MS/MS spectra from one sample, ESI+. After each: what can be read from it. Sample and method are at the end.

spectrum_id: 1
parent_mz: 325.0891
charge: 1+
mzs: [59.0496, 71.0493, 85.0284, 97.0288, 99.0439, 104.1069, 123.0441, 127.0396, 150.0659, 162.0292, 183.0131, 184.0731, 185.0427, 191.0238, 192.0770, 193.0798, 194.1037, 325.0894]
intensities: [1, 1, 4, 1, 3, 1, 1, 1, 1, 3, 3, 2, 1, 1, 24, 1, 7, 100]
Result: Best ion formula, uncertain: C13H18NaO8+. Retention time: 0.4 min.
Annotated peaks: 85.0284 C4H5O2+; 99.0439 C5H7O2+; 123.0441 C7H7O2+; 162.0292 C7H7NaO3+•; 183.0131 C4H7O8+; 185.0427 C6H10NaO5+; 325.0894 C13H18NaO8+ (precursor)

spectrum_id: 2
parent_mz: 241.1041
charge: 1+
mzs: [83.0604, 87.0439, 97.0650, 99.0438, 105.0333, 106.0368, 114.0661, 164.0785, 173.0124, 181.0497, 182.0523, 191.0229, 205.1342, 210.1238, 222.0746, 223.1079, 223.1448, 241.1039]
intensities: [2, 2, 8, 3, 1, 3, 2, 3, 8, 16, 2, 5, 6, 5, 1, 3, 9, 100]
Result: Best ion formula, uncertain: C10H18NaO5+. Another ion of the same compound would help confirm this. Retention time: 0.5 min.

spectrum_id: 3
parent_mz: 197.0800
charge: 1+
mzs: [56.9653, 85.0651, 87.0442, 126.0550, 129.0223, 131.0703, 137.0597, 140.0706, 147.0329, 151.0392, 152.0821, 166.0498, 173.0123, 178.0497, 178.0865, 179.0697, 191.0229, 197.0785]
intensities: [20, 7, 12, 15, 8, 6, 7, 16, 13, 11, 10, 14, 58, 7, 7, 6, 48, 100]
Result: Neutral losses: H2O to 179.0697, C2H6O to 151.0392, C2H4O2 to 137.0597. Low-mass fragments fit 87.0442 C4H7O2+. Retention time: 0.5 min.

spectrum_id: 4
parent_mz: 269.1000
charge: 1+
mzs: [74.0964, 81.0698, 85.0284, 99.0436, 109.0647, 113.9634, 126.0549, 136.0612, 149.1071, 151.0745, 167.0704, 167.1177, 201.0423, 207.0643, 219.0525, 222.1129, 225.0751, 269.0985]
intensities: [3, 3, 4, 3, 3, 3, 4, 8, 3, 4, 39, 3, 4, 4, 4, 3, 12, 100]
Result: Best ion formula, uncertain: C11H18NaO6+. A better scan would help confirm this. Retention time: 0.5 min.
Annotated peaks: 81.0698 C6H9+; 85.0284 C4H5O2+; 99.0436 C5H7O2+; 109.0647 C7H9O+; 151.0745 C9H11O2+; 167.0704 C9H11O3+; 269.0985 C11H18NaO6+ (precursor)

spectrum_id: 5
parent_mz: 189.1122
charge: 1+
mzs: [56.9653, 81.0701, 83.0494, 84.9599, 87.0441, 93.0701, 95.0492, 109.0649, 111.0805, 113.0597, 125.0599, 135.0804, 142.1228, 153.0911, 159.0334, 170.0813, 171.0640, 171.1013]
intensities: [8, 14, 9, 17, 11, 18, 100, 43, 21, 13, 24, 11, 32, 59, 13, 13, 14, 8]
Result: Likely formula C9H16O4 ([M+H]+, ion C9H17O4+). Retention time: 0.4 min.
Annotated peaks: 81.0701 C6H9+; 83.0494 C5H7O+; 87.0441 C4H7O2+; 93.0701 C7H9+; 95.0492 C6H7O+; 109.0649 C7H9O+; 111.0805 C7H11O+; 113.0597 C6H9O2+; 125.0599 C7H9O2+; 135.0804 C9H11O+; 153.0911 C9H13O2+; 171.1013 C9H15O3+

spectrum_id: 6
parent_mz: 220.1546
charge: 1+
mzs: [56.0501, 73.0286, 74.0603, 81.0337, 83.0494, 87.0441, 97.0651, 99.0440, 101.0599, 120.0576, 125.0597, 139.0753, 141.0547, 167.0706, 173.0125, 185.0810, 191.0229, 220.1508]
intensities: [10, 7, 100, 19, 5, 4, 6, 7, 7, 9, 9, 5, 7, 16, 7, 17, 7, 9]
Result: Best ion formula, uncertain: C10H22NO4+. Retention time: 0.5 min.
Annotated peaks: 56.0501 C3H6N+; 73.0286 C3H5O2+; 74.0603 C3H8NO+; 81.0337 C5H5O+; 83.0494 C5H7O+; 87.0441 C4H7O2+; 97.0651 C6H9O+; 99.0440 C5H7O2+; 101.0599 C5H9O2+; 125.0597 C7H9O2+; 139.0753 C8H11O2+

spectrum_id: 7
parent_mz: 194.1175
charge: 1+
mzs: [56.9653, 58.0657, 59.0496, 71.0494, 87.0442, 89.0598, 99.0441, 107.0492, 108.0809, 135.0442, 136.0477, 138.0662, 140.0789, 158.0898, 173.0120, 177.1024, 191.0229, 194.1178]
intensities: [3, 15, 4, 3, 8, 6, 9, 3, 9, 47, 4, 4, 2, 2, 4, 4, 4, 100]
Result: Likely formula C11H15NO2 ([M+H]+, ion C11H16NO2+). Retention time: 0.5 min.
Annotated peaks: 58.0657 C3H8N+; 59.0496 C3H7O+; 71.0494 C4H7O+; 87.0442 C4H7O2+; 99.0441 C5H7O2+; 107.0492 C7H7O+; 108.0809 C7H10N+; 135.0442 C8H7O2+; 194.1178 C11H16NO2+ (precursor)

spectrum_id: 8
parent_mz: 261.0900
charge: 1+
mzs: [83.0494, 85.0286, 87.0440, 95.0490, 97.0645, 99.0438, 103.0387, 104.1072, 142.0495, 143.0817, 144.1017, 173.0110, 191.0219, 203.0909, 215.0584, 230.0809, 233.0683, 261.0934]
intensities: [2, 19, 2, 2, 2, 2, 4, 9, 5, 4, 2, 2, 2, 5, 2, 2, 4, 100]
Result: Low-mass fragments fit 142.0495 C6H8NO3+, 104.1072 C5H14NO+, 103.0387 C4H7O3+, 87.0440 C4H7O2+, 85.0286 C4H5O2+. Ranked ion formulas (unconfirmed): C10H17N2O4S+ (69% of fragment height). Retention time: 0.5 min.

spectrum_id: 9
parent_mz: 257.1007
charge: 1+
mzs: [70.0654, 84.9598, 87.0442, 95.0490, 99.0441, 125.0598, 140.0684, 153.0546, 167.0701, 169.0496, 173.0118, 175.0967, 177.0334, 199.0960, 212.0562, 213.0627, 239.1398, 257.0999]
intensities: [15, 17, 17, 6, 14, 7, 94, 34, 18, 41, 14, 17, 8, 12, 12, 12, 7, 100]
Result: Low-mass fragments fit 87.0442 C4H7O2+, 70.0654 C4H8N+. Retention time: 0.5 min.

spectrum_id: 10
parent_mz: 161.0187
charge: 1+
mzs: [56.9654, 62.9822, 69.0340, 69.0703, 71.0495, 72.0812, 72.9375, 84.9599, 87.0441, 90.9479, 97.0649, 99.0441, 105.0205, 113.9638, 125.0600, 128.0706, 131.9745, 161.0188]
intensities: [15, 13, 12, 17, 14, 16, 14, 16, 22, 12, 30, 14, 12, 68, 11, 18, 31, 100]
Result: Not annotated. Retention time: 0.5 min.

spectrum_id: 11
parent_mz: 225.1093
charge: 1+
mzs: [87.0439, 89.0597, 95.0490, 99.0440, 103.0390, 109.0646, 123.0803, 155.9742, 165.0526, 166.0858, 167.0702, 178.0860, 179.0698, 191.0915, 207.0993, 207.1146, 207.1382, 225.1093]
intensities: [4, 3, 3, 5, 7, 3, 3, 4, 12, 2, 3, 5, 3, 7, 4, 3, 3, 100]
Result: Likely formula C10H18O4 ([M+Na]+, ion C10H18NaO4+). Retention time: 0.5 min.

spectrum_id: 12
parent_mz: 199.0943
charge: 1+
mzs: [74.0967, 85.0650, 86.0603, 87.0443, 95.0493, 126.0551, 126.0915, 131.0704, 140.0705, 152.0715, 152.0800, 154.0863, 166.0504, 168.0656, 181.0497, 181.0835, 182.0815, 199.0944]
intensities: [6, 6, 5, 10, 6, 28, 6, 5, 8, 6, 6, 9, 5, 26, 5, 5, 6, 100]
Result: Neutral losses: H2O to 181.0835. Low-mass fragments fit 152.0715 C8H10NO2+, 87.0443 C4H7O2+. Retention time: 0.4 min.

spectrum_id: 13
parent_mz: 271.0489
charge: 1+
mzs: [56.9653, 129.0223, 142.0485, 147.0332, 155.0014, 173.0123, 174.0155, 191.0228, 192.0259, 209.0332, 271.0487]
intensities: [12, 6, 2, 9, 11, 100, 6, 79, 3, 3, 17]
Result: Reads as metal adduct ion. Retention time: 0.5 min.

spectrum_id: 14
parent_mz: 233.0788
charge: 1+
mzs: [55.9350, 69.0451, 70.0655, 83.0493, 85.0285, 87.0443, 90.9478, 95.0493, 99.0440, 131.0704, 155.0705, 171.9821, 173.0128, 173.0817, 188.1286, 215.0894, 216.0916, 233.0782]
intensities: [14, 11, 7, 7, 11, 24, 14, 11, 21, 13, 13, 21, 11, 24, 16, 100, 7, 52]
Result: Best ion formula, uncertain: C11H14NaO4+. Another ion of the same compound would help confirm this. Retention time: 0.4 min.

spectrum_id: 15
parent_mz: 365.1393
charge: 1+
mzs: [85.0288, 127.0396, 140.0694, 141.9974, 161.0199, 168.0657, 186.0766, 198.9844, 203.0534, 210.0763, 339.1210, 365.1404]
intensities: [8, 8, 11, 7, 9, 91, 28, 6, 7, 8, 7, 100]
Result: Low-mass fragments fit 127.0396 C6H7O3+, 85.0288 C4H5O2+. Retention time: 0.5 min.

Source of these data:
Species: Homo sapiens
Instrument: Q Exactive
Study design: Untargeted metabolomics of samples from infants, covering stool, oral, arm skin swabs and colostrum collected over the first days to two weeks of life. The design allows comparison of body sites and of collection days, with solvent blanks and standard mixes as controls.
Sample metadata: material: oral cavity swab; extract: ethanol-water (9:1); method: C18 reverse phase, positive ESI, Q Exactive; time: day 5
Keywords: SEED, untargeted metabolomics, fecal
